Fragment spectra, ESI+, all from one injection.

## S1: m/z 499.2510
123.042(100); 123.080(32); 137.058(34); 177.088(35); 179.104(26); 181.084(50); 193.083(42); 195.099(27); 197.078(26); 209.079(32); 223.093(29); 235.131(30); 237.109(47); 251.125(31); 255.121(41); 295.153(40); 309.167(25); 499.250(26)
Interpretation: Formula: undetermined. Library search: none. Elutes at 503 s.

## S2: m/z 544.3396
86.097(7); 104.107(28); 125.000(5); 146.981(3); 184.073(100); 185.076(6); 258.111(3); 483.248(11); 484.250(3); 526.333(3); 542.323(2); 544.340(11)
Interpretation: Probably LPC 20:4, C28H50NO7P, as [M+H]+. Elutes at 381 s.
Peak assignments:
86.097: C5H12N+
104.107: C5H14NO+
125.000: C2H6O4P+
184.073: C5H15NO4P+
544.340: precursor

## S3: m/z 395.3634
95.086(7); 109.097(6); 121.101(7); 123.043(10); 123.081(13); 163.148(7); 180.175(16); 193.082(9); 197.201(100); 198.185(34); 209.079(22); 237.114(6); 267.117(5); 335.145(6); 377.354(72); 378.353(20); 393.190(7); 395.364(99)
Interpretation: Best ion formula, uncertain: C24H47N2O2+. Elutes at 373 s.
Peak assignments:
95.086: C7H11+
121.101: C9H13+
163.148: C12H19+
180.175: C12H22N+
197.201: C12H25N2+ (loss of C12H22O2)
198.185: C12H24NO+ (loss of C12H23NO)
395.364: precursor

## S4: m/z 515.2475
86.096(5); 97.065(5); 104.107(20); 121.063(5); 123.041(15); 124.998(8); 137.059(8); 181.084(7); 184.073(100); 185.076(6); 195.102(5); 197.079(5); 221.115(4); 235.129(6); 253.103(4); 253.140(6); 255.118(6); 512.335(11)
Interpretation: Small ions: 104.107 C5H14NO+, 86.096 C5H12N+. Possible markers: 104.107 (choline). Formula: undetermined. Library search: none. Elutes at 361 s.

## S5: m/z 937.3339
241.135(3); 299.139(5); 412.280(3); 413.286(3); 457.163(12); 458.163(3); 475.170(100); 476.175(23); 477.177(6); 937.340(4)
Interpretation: Tentatively Bilirubin diglucuronide, C=CC1=C(C)C(=Cc2[nH]c(Cc3[nH]c(C=C4NC(=O)C(C)=C4C=C)c(C)c3CCC(=O)OC3OC(C(=O)O)C(O)C(O)C3O)c(CCC(=O)OC3OC(C(=O)O)C(O)C(O)C3O)c2C)NC1=O or a related isomer (C45H52N4O18, [M+H]+). Class: Tetrapyrroles and derivatives. Elutes at 287 s.
Chance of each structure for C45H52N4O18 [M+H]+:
Bilirubin diglucuronide, C=CC1=C(C)C(=Cc2[nH]c(Cc3[nH]c(C=C4NC(=O)C(C)=C4C=C)c(C)c3CCC(=O)OC3OC(C(=O)O)C(O)C(O)C3O)c(CCC(=O)OC3OC(C(=O)O)C(O)C(O)C3O)c2C)NC1=O, p=30%
C=CC1=C(C)C(OC(=O)C2OC(O)C(O)C(O)C2O)=NC1=Cc1[nH]c(Cc2[nH]c(C=C3N=C(OC(=O)C4OC(O)C(O)C(O)C4O)C(C=C)=C3C)c(C)c2CCC(=O)O)c(CCC(=O)O)c1C, p=4%
none of these, p=66%
Peak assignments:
299.139: C17H19N2O3+
457.163: C11H29N4O15+
937.340: precursor

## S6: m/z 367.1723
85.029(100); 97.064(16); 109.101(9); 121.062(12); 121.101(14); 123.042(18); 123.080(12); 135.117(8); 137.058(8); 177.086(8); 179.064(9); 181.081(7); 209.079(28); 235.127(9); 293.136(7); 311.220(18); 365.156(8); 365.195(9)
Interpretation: Best ion formula, uncertain: C17H28NaO7+. This spectrum alone may not be enough to confirm it. Elutes at 358 s.
Peak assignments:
85.029: C4H5O2+
97.064: C6H9O+
109.101: C8H13+
121.062: C6H10NaO+
121.101: C9H13+
135.117: C10H15+
293.136: C14H22NaO5+ (loss of C3H6O2)

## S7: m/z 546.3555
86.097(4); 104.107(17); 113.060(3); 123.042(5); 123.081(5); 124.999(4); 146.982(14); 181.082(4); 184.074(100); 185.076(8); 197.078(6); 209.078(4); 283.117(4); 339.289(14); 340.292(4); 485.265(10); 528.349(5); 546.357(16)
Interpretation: Probably LPC 20:3, C28H52NO7P, as [M+H]+. A better scan would help confirm this. Elutes at 394 s.
Peak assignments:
86.097: C5H12N+
104.107: C5H14NO+
124.999: C2H6O4P+
184.074: C5H15NO4P+
339.289: C21H39O3+
546.357: precursor

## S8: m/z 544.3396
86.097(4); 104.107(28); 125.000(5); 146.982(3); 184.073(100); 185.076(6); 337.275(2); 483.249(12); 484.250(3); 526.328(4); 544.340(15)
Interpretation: Probably LPC 20:4, C28H50NO7P, as [M+H]+. Elutes at 379 s.
Peak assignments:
86.097: C5H12N+
104.107: C5H14NO+
125.000: C2H6O4P+
184.073: C5H15NO4P+
526.328: C28H49NO6P+ (loss of H2O)
544.340: precursor

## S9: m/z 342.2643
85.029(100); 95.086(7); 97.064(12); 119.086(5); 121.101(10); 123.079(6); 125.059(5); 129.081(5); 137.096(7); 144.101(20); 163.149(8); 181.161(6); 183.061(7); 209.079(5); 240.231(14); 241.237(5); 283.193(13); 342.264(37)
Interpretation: Best ion formula, uncertain: C19H36NO4+. A better scan would help confirm this. Elutes at 315 s.
Peak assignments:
85.029: C4H5O2+
95.086: C7H11+
97.064: C6H9O+
119.086: C9H11+
121.101: C9H13+
125.059: C7H9O2+
137.096: C9H13O+
144.101: C7H14NO2+ (loss of C12H22O2)
342.264: precursor

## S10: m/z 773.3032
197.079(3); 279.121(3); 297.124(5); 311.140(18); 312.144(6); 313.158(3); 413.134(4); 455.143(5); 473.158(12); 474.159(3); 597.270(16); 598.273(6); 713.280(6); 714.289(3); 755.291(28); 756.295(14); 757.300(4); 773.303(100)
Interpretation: Best ion formula, uncertain: C40H45N4O12+. Elutes at 305 s.
Peak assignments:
279.121: C13H17N3O4+•
297.124: C17H17N2O3+
313.158: C21H19N3+•
413.134: C21H21N2O7+
455.143: C20H25NO11+•
473.158: C26H23N3O6+•
597.270: C34H37N4O6+ (loss of C6H8O6)
713.280: C38H41N4O10+ (loss of C2H4O2)
755.291: C40H43N4O11+ (loss of H2O)
773.303: precursor

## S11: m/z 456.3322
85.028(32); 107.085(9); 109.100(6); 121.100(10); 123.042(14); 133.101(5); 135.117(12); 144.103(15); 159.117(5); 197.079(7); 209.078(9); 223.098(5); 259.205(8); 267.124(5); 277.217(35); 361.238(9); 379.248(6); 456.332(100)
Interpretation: Best ion formula, uncertain: C25H46NO6+. Elutes at 328 s.
Peak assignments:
85.028: C4H5O2+
107.085: C8H11+
109.100: C8H13+
121.100: C9H13+
133.101: C10H13+
135.117: C10H15+
159.117: C12H15+
277.217: C18H29O2+ (loss of C7H17NO4)
361.238: C22H33O4+ (loss of C3H13NO2)
379.248: C22H35O5+ (loss of C3H11NO)
456.332: precursor

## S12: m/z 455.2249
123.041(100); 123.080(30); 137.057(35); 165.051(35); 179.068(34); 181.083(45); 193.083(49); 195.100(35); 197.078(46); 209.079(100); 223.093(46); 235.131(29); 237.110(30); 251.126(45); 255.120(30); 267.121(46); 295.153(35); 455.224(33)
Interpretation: Likely formula C21H36O9 ([M+Na]+, ion C21H36NaO9+). Elutes at 506 s.
Peak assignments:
223.093: C10H16NaO4+
235.131: C12H20NaO3+
251.126: C12H20NaO4+
267.121: C12H20NaO5+ (loss of C9H16O4)
295.153: C14H24NaO5+ (loss of C7H12O4)
455.224: precursor

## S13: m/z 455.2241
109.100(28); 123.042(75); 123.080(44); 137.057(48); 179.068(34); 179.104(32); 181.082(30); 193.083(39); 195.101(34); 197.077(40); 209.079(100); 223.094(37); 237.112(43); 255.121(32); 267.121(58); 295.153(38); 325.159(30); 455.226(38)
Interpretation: Likely formula C21H36O9 ([M+Na]+, ion C21H36NaO9+). Elutes at 507 s.
Peak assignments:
109.100: C8H13+
179.104: C9H16NaO2+
223.094: C10H16NaO4+
267.121: C12H20NaO5+ (loss of C9H16O4)
455.226: precursor

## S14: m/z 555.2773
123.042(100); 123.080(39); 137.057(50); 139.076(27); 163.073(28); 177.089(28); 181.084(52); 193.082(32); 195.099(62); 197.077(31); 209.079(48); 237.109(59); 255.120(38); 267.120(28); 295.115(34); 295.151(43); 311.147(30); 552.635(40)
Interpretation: Small ions: 139.076 C8H11O2+. Formula: undetermined. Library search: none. Elutes at 533 s.

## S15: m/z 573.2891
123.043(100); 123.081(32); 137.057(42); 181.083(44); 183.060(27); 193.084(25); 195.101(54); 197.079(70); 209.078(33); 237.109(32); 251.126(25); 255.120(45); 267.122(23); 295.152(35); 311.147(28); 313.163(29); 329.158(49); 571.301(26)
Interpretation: Formula: undetermined. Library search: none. Elutes at 522 s.

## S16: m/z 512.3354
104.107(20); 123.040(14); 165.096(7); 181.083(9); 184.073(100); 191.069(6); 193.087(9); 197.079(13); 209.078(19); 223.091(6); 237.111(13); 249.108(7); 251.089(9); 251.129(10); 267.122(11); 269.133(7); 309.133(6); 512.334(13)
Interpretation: Best ion formula, uncertain: C24H51NO8P+. Class: Glycerophospholipids. Elutes at 307 s.
Peak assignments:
104.107: C5H14NO+
184.073: C5H15NO4P+
191.069: C11H11O3+
251.129: C14H19O4+
512.334: precursor

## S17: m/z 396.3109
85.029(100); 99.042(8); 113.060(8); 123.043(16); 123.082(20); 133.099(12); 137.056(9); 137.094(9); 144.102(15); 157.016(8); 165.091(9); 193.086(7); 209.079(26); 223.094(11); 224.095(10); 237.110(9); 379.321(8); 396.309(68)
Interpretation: Best ion formula, uncertain: C23H42NO4+. Elutes at 368 s.
Peak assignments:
85.029: C4H5O2+
113.060: C6H9O2+
144.102: C7H14NO2+
165.091: C10H13O2+
396.309: precursor

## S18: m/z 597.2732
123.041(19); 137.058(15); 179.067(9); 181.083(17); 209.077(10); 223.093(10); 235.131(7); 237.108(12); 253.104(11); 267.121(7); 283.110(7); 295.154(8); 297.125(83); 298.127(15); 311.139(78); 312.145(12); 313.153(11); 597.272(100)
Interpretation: Formula: undetermined. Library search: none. Elutes at 350 s.

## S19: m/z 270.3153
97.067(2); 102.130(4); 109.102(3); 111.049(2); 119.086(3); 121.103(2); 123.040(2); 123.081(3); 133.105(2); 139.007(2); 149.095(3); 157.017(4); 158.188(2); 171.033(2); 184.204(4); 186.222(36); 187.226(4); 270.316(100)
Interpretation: The ion is C18H40N+. Class: Organonitrogen compounds. A better scan would help confirm this. Elutes at 374 s.
Peak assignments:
186.222: C12H28N+ (loss of C6H12)
270.316: precursor

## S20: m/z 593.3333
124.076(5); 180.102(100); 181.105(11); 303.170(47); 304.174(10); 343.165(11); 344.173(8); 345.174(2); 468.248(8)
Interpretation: [M+H]+ of C33H44N4O6; best candidate, uncertain: Urobilinogen, CCC1=C(C)C(Cc2[nH]c(Cc3[nH]c(CC4NC(=O)C(C)=C4CC)c(C)c3CCC(=O)O)c(CCC(=O)O)c2C)NC1=O. Elutes at 321 s.
Chance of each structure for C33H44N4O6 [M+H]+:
Urobilinogen, CCC1=C(C)C(Cc2[nH]c(Cc3[nH]c(CC4NC(=O)C(C)=C4CC)c(C)c3CCC(=O)O)c(CCC(=O)O)c2C)NC1=O, p=65%
CCC1=C(C)C(Cc2[nH]c(Cc3[nH]c(CC4NC(=O)C(CC)=C4C)c(C)c3CCC(=O)O)c(CCC(=O)O)c2C)NC1=O, p=6%
none of these, p=29%
Peak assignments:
124.076: C7H10NO+
180.102: C10H14NO2+
303.170: C17H23N2O3+
343.165: C19H23N2O4+
468.248: C26H34N3O5+ (loss of C7H11NO)

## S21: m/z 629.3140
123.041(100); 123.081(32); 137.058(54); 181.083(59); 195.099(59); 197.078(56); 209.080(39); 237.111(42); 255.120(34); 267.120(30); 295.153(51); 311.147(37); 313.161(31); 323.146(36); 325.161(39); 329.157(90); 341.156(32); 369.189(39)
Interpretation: Formula: undetermined. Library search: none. Elutes at 545 s.

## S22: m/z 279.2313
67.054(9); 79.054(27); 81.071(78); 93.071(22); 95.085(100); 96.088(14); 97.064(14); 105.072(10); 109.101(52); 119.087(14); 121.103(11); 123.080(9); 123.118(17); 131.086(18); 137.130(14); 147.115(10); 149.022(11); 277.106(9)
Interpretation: Probably FA 18:3, C18H30O2, as [M+H]+. Elutes at 454 s.
Peak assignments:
67.054: C5H7+
79.054: C6H7+
93.071: C7H9+ (loss of C11H22O2)
95.085: C7H11+ (loss of C11H20O2)
97.064: C6H9O+ (loss of C12H22O)
109.101: C8H13+ (loss of C10H18O2)
131.086: C10H11+ (loss of C8H20O2)

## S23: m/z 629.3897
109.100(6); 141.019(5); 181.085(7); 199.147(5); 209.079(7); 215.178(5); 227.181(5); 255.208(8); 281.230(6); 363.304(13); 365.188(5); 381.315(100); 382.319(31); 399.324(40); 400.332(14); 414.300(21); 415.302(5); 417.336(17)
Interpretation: The ion is C33H57O11+. A better scan would help confirm this. Some main peaks are unassigned, so the spectrum may be mixed. Elutes at 297 s.

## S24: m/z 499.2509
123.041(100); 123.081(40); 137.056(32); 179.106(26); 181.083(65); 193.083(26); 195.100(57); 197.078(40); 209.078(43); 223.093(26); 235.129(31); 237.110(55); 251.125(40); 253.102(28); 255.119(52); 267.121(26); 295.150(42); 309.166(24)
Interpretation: Formula: undetermined. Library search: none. Elutes at 534 s.

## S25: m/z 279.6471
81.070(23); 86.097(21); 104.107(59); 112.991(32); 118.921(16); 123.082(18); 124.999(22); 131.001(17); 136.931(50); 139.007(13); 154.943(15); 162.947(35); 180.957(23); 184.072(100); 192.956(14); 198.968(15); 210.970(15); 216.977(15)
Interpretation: Formula: undetermined. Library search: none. Elutes at 380 s.

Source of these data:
Source: Homo sapiens
Instrument: maXis
Study design: Untargeted LC-MS/MS of human plasma extracted with methanol, a test dataset. Runs include blanks, standard mixes and two plasma samples (A and B) injected at 1x and 10x dilution.
Preparation in this study: Plasma extracted with methanol, resuspended in 50% methanol; RP-HPLC C18 column, LC-MS/MS on maXis.
Run details: material: plasma; method: RP-HPLC C18, LC-MS/MS, maXis; extract: methanol, resuspended in 50% methanol; dose: 1x dilution
Project: HE test - plasma - untargeted MS
Accession: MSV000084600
